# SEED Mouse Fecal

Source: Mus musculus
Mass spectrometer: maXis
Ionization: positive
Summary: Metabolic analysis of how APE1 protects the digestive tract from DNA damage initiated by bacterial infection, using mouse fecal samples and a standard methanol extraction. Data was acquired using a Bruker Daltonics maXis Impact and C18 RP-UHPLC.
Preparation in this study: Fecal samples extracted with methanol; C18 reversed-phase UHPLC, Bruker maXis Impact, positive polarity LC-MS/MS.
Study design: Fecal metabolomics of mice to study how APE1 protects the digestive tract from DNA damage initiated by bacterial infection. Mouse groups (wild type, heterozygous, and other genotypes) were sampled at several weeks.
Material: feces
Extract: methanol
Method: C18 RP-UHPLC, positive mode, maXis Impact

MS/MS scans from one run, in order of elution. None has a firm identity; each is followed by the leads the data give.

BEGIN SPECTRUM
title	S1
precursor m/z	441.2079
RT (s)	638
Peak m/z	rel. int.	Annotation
121.0624	0.26	C6H10NaO+
123.0410	1.00
137.0569	0.43	C6H10NaO2+
163.0730	0.23	C8H12NaO2+
165.0506	0.23
177.0876	0.24	C9H14NaO2+
179.0674	0.26	C8H12NaO3+
179.1029	0.26
181.0835	0.47	C8H14NaO3+
183.0627	0.31	C7H12NaO4+
193.0827	0.31	C9H14NaO3+
195.0982	0.31	C9H16NaO3+
197.0792	0.44	C8H14NaO4+
209.0782	0.53	C9H14NaO4+
221.1146	0.23	C11H18NaO3+
223.0934	0.24	C10H16NaO4+
235.0907	0.17
235.1302	0.29	C12H20NaO3+
237.1090	0.63	C11H18NaO4+
251.1254	0.28	C12H20NaO4+
253.1043	0.22	C11H18NaO5+
255.1198	0.55	C11H20NaO5+
267.1182	0.21
295.1497	0.37
309.1650	0.17
311.1445	0.26	C14H24NaO6+
439.2323	0.26
441.2065	0.26	C20H34NaO9+ (precursor)
END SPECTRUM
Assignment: Best ion formula, uncertain: C20H34NaO9+. This scan alone may not settle the call. (p = 0.69)

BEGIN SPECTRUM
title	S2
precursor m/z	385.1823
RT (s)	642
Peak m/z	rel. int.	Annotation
95.0482	0.09	C6H7O+
121.0634	0.28	C6H10NaO+
123.0410	0.80
123.0814	0.08	C8H11O+
137.0575	0.28	C6H10NaO2+
138.0652	0.09
165.0506	0.09
177.0890	0.15	C9H14NaO2+
179.0679	0.12	C8H12NaO3+
179.1031	0.17	C9H16NaO2+
181.0840	0.34	C8H14NaO3+
183.0627	0.42	C7H12NaO4+
195.0980	0.23	C9H16NaO3+
197.0770	0.18
209.0773	0.12	C9H14NaO4+
223.0937	0.10	C10H16NaO4+
225.0752	0.08	C9H14NaO5+
237.1100	0.28	C11H18NaO4+
239.0906	0.10	C10H16NaO5+
253.1076	0.19
253.1449	0.09	C14H21O4+
255.1195	1.00	C11H20NaO5+
256.1222	0.10
271.1165	0.09
295.1550	0.11	C16H23O5+
311.1476	0.11
383.2023	0.14
385.1846	0.17	C17H30NaO8+ (precursor)
END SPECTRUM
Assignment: Best ion formula, uncertain: C17H30NaO8+. (p = 0.60)

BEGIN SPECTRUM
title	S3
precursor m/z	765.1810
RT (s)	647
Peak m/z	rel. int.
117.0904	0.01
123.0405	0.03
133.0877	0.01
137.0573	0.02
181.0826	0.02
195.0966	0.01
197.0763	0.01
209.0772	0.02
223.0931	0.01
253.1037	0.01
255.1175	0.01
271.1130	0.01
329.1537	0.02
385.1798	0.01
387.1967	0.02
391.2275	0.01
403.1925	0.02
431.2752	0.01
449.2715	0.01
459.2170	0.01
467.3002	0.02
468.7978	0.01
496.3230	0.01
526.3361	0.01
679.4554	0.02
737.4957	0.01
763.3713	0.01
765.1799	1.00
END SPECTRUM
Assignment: Best ion formula, uncertain: C32H38NaO20+. This scan alone may not settle the call.

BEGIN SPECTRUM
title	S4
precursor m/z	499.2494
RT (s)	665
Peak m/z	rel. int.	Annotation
121.0617	0.17	C6H10NaO+
123.0416	1.00
137.0576	0.28	C6H10NaO2+
177.0884	0.18	C9H14NaO2+
179.0668	0.16	C8H12NaO3+
181.0837	0.30	C8H14NaO3+
183.0629	0.13	C7H12NaO4+
193.0847	0.26
195.0988	0.28	C9H16NaO3+
197.0772	0.30	C8H14NaO4+
209.0777	0.25	C9H14NaO4+
221.1146	0.24	C11H18NaO3+
223.0938	0.22	C10H16NaO4+
235.1300	0.33	C12H20NaO3+
237.1084	0.37	C11H18NaO4+
251.0876	0.13
251.1246	0.21	C12H20NaO4+
253.1032	0.14
253.1418	0.19
255.1187	0.45
267.1212	0.27
293.1356	0.12	C14H22NaO5+
293.1719	0.16	C15H26NaO4+
295.1513	0.27	C14H24NaO5+
369.1884	0.15
497.2374	0.16
497.2675	0.26
499.2471	0.23	C23H40NaO10+ (precursor)
END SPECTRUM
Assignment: Best ion formula, uncertain: C23H40NaO10+. This scan alone may not settle the call. (p = 0.60)

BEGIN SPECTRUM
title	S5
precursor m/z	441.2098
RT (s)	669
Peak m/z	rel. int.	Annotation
121.0625	0.29	C6H10NaO+
123.0416	1.00
137.0583	0.55	C6H10NaO2+
164.0819	0.24
165.0538	0.23	C9H9O3+
177.0891	0.25	C9H14NaO2+
179.0670	0.35	C8H12NaO3+
179.1039	0.32	C9H16NaO2+
181.0825	0.61	C8H14NaO3+
183.0620	0.35	C7H12NaO4+
193.0828	0.45	C9H14NaO3+
195.0991	0.46	C9H16NaO3+
197.0784	0.33	C8H14NaO4+
209.0787	0.54	C9H14NaO4+
211.0951	0.24
221.1160	0.21
223.0932	0.44	C10H16NaO4+
235.1304	0.40	C12H20NaO3+
237.1090	0.67	C11H18NaO4+
251.0893	0.23	C11H16NaO5+
251.1243	0.43	C12H20NaO4+
253.1047	0.24	C11H18NaO5+
255.1202	0.70	C11H20NaO5+
267.1192	0.26	C12H20NaO5+
295.1510	0.36	C14H24NaO5+
309.1673	0.24	C15H26NaO5+
439.1871	0.25
439.2277	0.38
END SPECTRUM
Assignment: Best ion formula, uncertain: C20H34NaO9+. This scan alone may not settle the call. (p = 0.73)

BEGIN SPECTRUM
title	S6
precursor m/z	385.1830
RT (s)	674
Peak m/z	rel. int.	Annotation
121.0628	0.26	C6H10NaO+
123.0417	0.66
123.0789	0.08	C6H12NaO+
124.0453	0.10
125.0208	0.10	C4H6NaO3+
137.0561	0.28
138.0634	0.13
163.0752	0.07	C10H11O2+
165.0515	0.08	C7H10NaO3+
179.0695	0.16	C10H11O3+
179.1041	0.13	C9H16NaO2+
181.0835	0.39	C8H14NaO3+
183.0635	0.60	C7H12NaO4+
193.0834	0.09	C9H14NaO3+
195.0997	0.19	C9H16NaO3+
197.0793	0.20	C8H14NaO4+
209.0803	0.10	C11H13O4+
211.0946	0.08	C9H16NaO4+
223.0944	0.13	C10H16NaO4+
237.1095	0.23	C11H18NaO4+
239.0882	0.08	C10H16NaO5+
251.0900	0.09	C11H16NaO5+
251.1255	0.10	C12H20NaO4+
253.1047	0.19	C11H18NaO5+
255.1197	1.00	C11H20NaO5+
256.1224	0.10
383.1997	0.17
385.1838	0.13	C17H30NaO8+ (precursor)
END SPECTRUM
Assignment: Best ion formula, uncertain: C17H30NaO8+. (p = 0.60)

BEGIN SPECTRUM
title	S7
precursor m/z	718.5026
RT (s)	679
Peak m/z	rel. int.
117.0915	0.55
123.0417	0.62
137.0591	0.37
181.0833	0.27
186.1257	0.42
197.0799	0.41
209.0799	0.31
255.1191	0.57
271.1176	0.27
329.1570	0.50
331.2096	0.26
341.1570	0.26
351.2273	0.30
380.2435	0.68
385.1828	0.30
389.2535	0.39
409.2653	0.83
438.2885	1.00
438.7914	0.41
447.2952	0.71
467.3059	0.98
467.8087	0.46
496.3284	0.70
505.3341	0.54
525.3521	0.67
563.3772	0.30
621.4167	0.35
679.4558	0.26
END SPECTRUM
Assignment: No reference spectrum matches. Formula: undetermined. Small ions: 117.0915 C6H13O2+.

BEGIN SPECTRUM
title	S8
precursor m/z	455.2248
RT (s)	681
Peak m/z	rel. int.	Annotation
121.0623	0.20	C6H10NaO+
123.0415	1.00
137.0581	0.41	C6H10NaO2+
179.0674	0.21	C8H12NaO3+
179.1046	0.18	C9H16NaO2+
181.0838	0.38	C8H14NaO3+
183.0634	0.28	C7H12NaO4+
193.0843	0.52	C9H14NaO3+
195.0987	0.16	C9H16NaO3+
197.0769	0.50
205.0861	0.17	C12H13O3+
207.0974	0.17
209.0786	0.68	C9H14NaO4+
223.0937	0.39	C10H16NaO4+
235.1302	0.19	C12H20NaO3+
237.1111	0.26
239.0872	0.17
249.1133	0.18	C14H17O4+
251.1272	0.21
253.1049	0.17	C11H18NaO5+
255.1222	0.21
265.1419	0.20
267.1200	0.24	C12H20NaO5+
281.1367	0.23
293.1358	0.20	C14H22NaO5+
295.1517	0.20	C14H24NaO5+
453.2133	0.24
455.2248	0.21	C21H36NaO9+ (precursor)
END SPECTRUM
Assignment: Ion C21H36NaO9+, likely [M+Na]+ of C21H36O9; structure open. This scan alone may not settle the call. (p = 0.73)

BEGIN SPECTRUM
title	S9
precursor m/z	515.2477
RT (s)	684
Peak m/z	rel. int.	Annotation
123.0419	1.00
137.0577	0.46
165.0518	0.15
179.0676	0.29
179.1048	0.14	C7H11N6+
181.0841	0.52	C6H9N6O+
183.0636	0.17
193.0841	0.17	C7H9N6O+
195.0998	0.38	C7H11N6O+
197.0780	0.52
209.0804	0.44	C11H13O4+
211.0950	0.18	C7H11N6O2+
221.1143	0.17
223.0944	0.23	C8H11N6O2+
235.1311	0.15	C10H15N6O+
237.1095	0.40
251.1247	0.31
253.1422	0.19
255.1229	0.47
256.2676	0.20
267.1210	0.27
269.1369	0.17
283.1157	0.15
283.2631	0.16
295.1536	0.21
311.1466	0.16
513.2678	0.22
515.2527	0.17
END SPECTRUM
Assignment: Best ion formula, uncertain: C21H35N6O9+. The call may need more than this one scan. (p = 0.64)

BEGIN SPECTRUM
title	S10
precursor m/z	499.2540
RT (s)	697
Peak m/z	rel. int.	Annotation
121.0625	0.15	C6H10NaO+
123.0425	1.00
137.0590	0.36	C8H9O2+
165.0536	0.22	C9H9O3+
177.0896	0.19	C9H14NaO2+
179.0678	0.24	C8H12NaO3+
181.0842	0.50	C8H14NaO3+
183.0643	0.16
193.0842	0.30	C9H14NaO3+
195.0997	0.26	C9H16NaO3+
197.0801	0.33	C10H13O4+
207.0994	0.18	C10H16NaO3+
209.0801	0.27
211.0958	0.16	C11H15O4+
221.1153	0.21	C11H18NaO3+
223.0951	0.22
235.1322	0.25
237.1120	0.39	C13H17O4+
251.1248	0.34	C12H20NaO4+
253.1399	0.16	C12H22NaO4+
255.1224	0.56
283.1181	0.18	C14H19O6+
295.1526	0.29
309.1678	0.20
311.1475	0.20
497.2487	0.22
497.2780	0.19
499.2530	0.14
END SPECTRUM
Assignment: Best ion formula, uncertain: C23H40NaO10+. This scan alone may not settle the call. (p = 0.67)

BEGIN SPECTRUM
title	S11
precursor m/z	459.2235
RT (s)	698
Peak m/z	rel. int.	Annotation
121.0632	0.27	C6H10NaO+
123.0425	1.00
137.0577	0.42	C6H10NaO2+
138.0623	0.24
165.0530	0.21	C7H10NaO3+
179.0689	0.30	C8H12NaO3+
179.1058	0.16	C11H15O2+
181.0847	0.60	C8H14NaO3+
183.0629	0.36	C7H12NaO4+
193.0856	0.24	C11H13O3+
195.1006	0.25
197.0795	0.34	C8H14NaO4+
209.0800	0.17
211.0948	0.19	C9H16NaO4+
223.0952	0.20
237.1123	0.25	C13H17O4+
251.1295	0.16	C14H19O4+
253.1054	0.20	C11H18NaO5+
253.1404	0.29	C12H22NaO4+
255.1227	0.88	C13H19O5+
269.1340	0.35
295.1545	0.17
297.1323	0.15	C13H22NaO6+
311.1501	0.17
329.1554	0.20	C14H26NaO7+
457.2452	0.18
457.3454	0.28
459.2229	0.19	C20H36NaO10+ (precursor)
END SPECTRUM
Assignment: Best ion formula, uncertain: C20H36NaO10+. Another ion of the same compound would help confirm this. (p = 0.50)

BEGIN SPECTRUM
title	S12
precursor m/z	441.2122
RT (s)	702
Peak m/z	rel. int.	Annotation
121.0637	0.18	C8H9O+
123.0432	1.00
125.0214	0.14	C4H6NaO3+
137.0579	0.22	C6H10NaO2+
165.0534	0.23	C7H10NaO3+
177.0889	0.32	C9H14NaO2+
179.1059	0.21	C11H15O2+
181.0841	0.49	C8H14NaO3+
183.0650	0.21	C9H11O4+
193.0839	0.25	C9H14NaO3+
195.1003	0.22	C9H16NaO3+
197.0796	0.50
209.0787	0.40	C9H14NaO4+
221.1154	0.16	C11H18NaO3+
223.0950	0.29	C10H16NaO4+
225.0745	0.15
235.1328	0.21	C14H19O3+
237.1112	0.38
237.1449	0.18	C12H22NaO3+
251.0906	0.15	C11H16NaO5+
251.1268	0.30
253.1081	0.15	C13H17O5+
255.1221	0.35
267.1210	0.27
295.1521	0.28	C14H24NaO5+
309.1693	0.15
311.1484	0.27
439.2318	0.30
END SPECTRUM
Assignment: Best ion formula, uncertain: C20H34NaO9+. This scan alone may not settle the call. (p = 0.54)

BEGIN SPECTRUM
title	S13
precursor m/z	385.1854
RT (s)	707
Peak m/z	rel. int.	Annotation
121.0637	0.32
123.0432	0.60
123.0804	0.13	C8H11O+
125.0211	0.15	C4H6NaO3+
135.0789	0.11	C7H12NaO+
137.0585	0.32	C6H10NaO2+
163.0730	0.18	C8H12NaO2+
165.0520	0.19	C7H10NaO3+
179.0687	0.15	C8H12NaO3+
179.1072	0.14	C11H15O2+
181.0854	0.28	C10H13O3+
183.0638	0.66	C7H12NaO4+
193.0835	0.22	C9H14NaO3+
195.0998	0.15	C9H16NaO3+
197.0794	0.26	C8H14NaO4+
209.0817	0.09	C11H13O4+
211.0941	0.11	C9H16NaO4+
221.1188	0.16
223.0962	0.16
237.1120	0.23
239.0912	0.10
251.1268	0.13
253.1070	0.14
255.1216	1.00
256.1233	0.10
295.1505	0.11	C14H24NaO5+
383.2063	0.20
385.1841	0.21	C17H30NaO8+ (precursor)
END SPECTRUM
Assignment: Best ion formula, uncertain: C17H30NaO8+. (p = 0.60)

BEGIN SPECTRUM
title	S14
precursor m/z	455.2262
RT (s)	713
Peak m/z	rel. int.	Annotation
121.0636	0.25	C6H10NaO+
123.0424	1.00
137.0578	0.38	C6H10NaO2+
153.0532	0.16	C6H10NaO3+
163.0737	0.21	C8H12NaO2+
165.0511	0.15
179.0696	0.29	C10H11O3+
181.0857	0.48	C10H13O3+
183.0628	0.38	C7H12NaO4+
193.0834	0.37	C9H14NaO3+
195.1013	0.38	C11H15O3+
197.0793	0.33	C8H14NaO4+
207.0995	0.15	C10H16NaO3+
209.0815	0.45	C11H13O4+
211.0961	0.24	C11H15O4+
221.1146	0.17	C11H18NaO3+
223.0935	0.35	C10H16NaO4+
237.1090	0.23	C11H18NaO4+
251.0890	0.22	C11H16NaO5+
251.1274	0.29
253.1061	0.25
255.1197	0.22	C11H20NaO5+
265.1425	0.23
267.1198	0.38	C12H20NaO5+
323.1483	0.22	C15H24NaO6+
325.1627	0.30
453.2014	0.22
455.2265	0.31	C21H36NaO9+ (precursor)
END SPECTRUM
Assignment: Ion C21H36NaO9+, likely [M+Na]+ of C21H36O9; structure open. This scan alone may not settle the call. (p = 0.86)

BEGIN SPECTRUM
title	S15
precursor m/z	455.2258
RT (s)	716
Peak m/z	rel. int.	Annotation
121.0622	0.18	C6H10NaO+
123.0419	1.00
137.0579	0.40	C6H10NaO2+
163.0736	0.21	C8H12NaO2+
165.0536	0.23	C9H9O3+
179.0700	0.23	C10H11O3+
179.1049	0.20	C9H16NaO2+
181.0855	0.38	C10H13O3+
183.0646	0.29	C9H11O4+
193.0824	0.46	C9H14NaO3+
195.0989	0.24	C9H16NaO3+
197.0792	0.31	C8H14NaO4+
205.0832	0.20	C10H14NaO3+
209.0791	0.61	C9H14NaO4+
223.0951	0.35
237.1123	0.33	C13H17O4+
239.0887	0.20	C10H16NaO5+
251.1279	0.35	C14H19O4+
255.1207	0.45	C11H20NaO5+
265.1079	0.23
267.1218	0.52
269.1368	0.23
311.1513	0.22	C16H23O6+
323.1469	0.25	C15H24NaO6+
325.1650	0.30	C17H25O6+
453.2069	0.24
453.2496	0.19
455.2282	0.34	C21H36NaO9+ (precursor)
END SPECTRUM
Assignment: Ion C21H36NaO9+, likely [M+Na]+ of C21H36O9; structure open. (p = 0.88)

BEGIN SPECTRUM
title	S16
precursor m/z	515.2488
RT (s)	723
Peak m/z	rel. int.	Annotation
123.0416	1.00
137.0581	0.38
138.0637	0.16
139.0730	0.16
165.0514	0.21
177.0900	0.19
181.0848	0.54
183.0621	0.23
193.0851	0.20	C11H13O3+
195.1007	0.34
197.0777	0.35
207.1001	0.18	C8H11N6O+
209.0792	0.34	C7H9N6O2+
211.0947	0.20	C7H11N6O2+
221.1163	0.16
223.0929	0.21
237.1124	0.37
251.1252	0.22
255.1213	0.68
256.2622	0.19
267.1216	0.30
269.1360	0.22
283.2631	0.18
295.1531	0.22
311.1473	0.22
313.1644	0.16
325.1599	0.17
513.2648	0.25
END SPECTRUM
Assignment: Best ion formula, uncertain: C21H35N6O9+. The call may need more than this one scan. (p = 0.52)

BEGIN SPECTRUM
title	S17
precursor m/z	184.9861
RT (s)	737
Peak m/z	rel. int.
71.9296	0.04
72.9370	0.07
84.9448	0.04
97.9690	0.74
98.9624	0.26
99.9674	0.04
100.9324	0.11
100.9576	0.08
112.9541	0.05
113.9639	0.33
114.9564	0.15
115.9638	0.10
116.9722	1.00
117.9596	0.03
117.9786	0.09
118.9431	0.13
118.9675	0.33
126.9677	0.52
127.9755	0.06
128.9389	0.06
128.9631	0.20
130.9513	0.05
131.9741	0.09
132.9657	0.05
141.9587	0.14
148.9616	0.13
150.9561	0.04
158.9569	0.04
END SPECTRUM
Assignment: Likely inorganic or metal-containing ion. (p = 0.80)

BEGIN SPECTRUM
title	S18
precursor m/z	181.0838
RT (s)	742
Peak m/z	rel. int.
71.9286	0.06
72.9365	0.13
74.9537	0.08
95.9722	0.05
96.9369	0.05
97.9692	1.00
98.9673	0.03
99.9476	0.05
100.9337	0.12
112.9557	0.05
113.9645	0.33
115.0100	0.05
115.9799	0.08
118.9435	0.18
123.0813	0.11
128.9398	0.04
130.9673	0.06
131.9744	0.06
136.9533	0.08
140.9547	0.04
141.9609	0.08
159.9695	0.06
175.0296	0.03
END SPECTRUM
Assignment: Likely inorganic or metal-containing ion. (p = 0.80)
